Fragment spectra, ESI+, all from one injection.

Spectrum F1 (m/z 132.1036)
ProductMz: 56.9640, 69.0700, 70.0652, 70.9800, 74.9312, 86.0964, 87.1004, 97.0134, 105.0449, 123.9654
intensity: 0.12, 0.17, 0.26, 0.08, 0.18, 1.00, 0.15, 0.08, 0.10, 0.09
assignment: -, C5H9+ (loss of CH5NO2), C4H8N+ (loss of C2H6O2), -, -, C5H12N+ (loss of CH2O2), -, -, -, -
ID: Likely formula C6H13NO2 ([M+H]+, ion C6H14NO2+). Estimated probability 0.76. It comes off at 32.1 min.

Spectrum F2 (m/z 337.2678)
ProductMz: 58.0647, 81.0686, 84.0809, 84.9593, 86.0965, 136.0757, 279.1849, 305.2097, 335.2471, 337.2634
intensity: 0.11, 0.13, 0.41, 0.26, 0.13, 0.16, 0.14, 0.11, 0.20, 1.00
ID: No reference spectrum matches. No formula scored well. Fragments with one fitting formula: 136.0757 C8H10NO+, 86.0965 C5H12N+, 84.0809 C5H10N+, 58.0647 C3H8N+. It comes off at 32.4 min.

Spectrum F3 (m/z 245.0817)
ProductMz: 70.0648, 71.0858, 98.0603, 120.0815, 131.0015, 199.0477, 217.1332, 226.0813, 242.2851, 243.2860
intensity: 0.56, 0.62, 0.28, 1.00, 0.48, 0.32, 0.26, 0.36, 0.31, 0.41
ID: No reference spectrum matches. No formula scored well. Fragments with one fitting formula: 98.0603 C5H8NO+. It comes off at 32.2 min.

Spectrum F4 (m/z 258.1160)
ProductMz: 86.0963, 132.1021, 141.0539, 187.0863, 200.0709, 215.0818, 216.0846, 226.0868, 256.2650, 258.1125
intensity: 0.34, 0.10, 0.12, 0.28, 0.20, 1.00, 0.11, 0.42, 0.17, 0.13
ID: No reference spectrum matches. No formula scored well. Losses from the precursor: CH4O to 226.0868. Fragments with one fitting formula: 132.1021 C6H14NO2+, 86.0963 C5H12N+. It comes off at 32.0 min.

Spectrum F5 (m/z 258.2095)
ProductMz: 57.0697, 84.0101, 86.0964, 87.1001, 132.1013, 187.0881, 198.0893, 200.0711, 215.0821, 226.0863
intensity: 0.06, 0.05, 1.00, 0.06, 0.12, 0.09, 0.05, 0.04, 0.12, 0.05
assignment: C4H9+, -, C5H12N+, -, C6H14NO2+, -, -, -, -, -
ID: Likely formula C14H27NO3 ([M+H]+, ion C14H28NO3+). Estimated probability 0.89. It comes off at 32.1 min.
Possible structures for C14H27NO3 [M+H]+ (probability): Leu-C8:0, CCCCCCCC(=O)NC(CC(C)C)C(=O)O 21%; 2-(octanoylamino)hexanoic acid, CCCCCCCC(=O)NC(CCCC)C(=O)O 16%; 2-(6-methylheptanoylamino)hexanoic acid, CCCCC(NC(=O)CCCCC(C)C)C(=O)O 7%; other 56%

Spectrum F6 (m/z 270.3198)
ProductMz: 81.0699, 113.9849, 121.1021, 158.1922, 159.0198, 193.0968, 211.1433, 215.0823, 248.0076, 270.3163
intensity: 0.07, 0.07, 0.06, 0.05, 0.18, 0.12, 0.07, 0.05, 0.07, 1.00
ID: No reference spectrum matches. No formula scored well. It comes off at 31.9 min.

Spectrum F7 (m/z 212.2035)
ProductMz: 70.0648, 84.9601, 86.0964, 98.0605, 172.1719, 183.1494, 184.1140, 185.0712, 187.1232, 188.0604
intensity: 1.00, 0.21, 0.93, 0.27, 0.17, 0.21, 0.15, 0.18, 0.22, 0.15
assignment: C4H8N+, -, C5H12N+, C5H8NO+, -, -, -, -, -, -
ID: Best ion formula, uncertain: C13H26NO+. Estimated probability 0.57. It comes off at 32.1 min.

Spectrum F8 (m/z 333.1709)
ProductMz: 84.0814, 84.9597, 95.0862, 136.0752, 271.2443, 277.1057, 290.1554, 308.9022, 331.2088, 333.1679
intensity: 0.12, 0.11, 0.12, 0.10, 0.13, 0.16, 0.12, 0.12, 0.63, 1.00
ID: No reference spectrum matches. No formula scored well. Losses from the precursor: C4H8 to 277.1057. Fragments with one fitting formula: 95.0862 C7H11+, 84.0814 C5H10N+. It comes off at 32.4 min.

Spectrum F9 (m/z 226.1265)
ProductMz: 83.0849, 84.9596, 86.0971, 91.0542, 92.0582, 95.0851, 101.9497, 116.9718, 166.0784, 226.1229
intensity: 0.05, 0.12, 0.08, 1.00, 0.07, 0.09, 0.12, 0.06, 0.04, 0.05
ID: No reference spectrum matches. No formula scored well. Fragments with one fitting formula: 95.0851 C7H11+, 91.0542 C7H7+, 86.0971 C5H12N+. It comes off at 32.2 min.

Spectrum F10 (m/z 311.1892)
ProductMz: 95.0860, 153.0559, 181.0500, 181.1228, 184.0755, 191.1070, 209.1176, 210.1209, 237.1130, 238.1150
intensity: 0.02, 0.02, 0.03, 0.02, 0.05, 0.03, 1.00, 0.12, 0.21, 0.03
assignment: -, -, -, -, -, -, C12H17O3+, -, C13H17O4+ (loss of C4H10O), -
ID: Likely formula C17H26O5 ([M+H]+, ion C17H27O5+). Estimated probability 0.88. It comes off at 32.3 min.

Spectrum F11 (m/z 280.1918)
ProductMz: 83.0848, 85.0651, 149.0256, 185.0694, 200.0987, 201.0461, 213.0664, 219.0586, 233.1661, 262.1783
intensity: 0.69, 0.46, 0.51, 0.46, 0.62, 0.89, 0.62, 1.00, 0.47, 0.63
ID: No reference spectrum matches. No formula scored well. Losses from the precursor: H2O to 262.1783. Fragments with one fitting formula: 85.0651 C5H9O+. It comes off at 32.1 min.

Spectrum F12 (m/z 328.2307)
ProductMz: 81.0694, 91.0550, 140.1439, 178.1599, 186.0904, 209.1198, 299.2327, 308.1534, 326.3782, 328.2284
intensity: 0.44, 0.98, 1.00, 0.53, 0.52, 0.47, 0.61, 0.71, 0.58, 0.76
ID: Best ion formula, uncertain: C21H30NO2+. It comes off at 32.3 min.

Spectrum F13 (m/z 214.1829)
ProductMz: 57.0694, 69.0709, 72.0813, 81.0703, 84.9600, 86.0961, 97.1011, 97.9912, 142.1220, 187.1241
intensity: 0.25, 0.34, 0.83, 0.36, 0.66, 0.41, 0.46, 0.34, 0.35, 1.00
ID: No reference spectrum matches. No formula scored well. It comes off at 32.4 min.

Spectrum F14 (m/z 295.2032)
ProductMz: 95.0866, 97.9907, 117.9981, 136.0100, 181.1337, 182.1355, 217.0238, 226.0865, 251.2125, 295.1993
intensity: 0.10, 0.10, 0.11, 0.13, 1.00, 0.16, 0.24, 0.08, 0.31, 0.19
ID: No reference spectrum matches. No formula scored well. It comes off at 32.0 min.

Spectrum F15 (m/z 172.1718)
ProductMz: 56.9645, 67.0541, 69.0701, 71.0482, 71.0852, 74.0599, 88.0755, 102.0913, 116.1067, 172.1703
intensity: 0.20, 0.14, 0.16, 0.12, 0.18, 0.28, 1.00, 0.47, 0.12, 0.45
assignment: -, C5H7+, C5H9+, -, C5H11+, C3H8NO+ (loss of C7H14), C4H10NO+ (loss of C6H12), C5H12NO+ (loss of C5H10), C6H14NO+ (loss of C4H8), C10H22NO+ (precursor)
ID: Likely formula C10H21NO ([M+H]+, ion C10H22NO+). Estimated probability 0.83. It comes off at 32.1 min.
Possible structures for C10H21NO [M+H]+ (probability): Decanamide, CCCCCCCCCC(N)=O 38%; other 62%

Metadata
Instrument: maXis
Preparation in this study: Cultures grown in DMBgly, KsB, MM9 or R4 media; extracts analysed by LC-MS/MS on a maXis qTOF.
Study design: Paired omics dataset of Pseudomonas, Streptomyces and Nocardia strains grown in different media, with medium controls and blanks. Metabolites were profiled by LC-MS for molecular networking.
Run type: medium control
Medium: MM9
Study: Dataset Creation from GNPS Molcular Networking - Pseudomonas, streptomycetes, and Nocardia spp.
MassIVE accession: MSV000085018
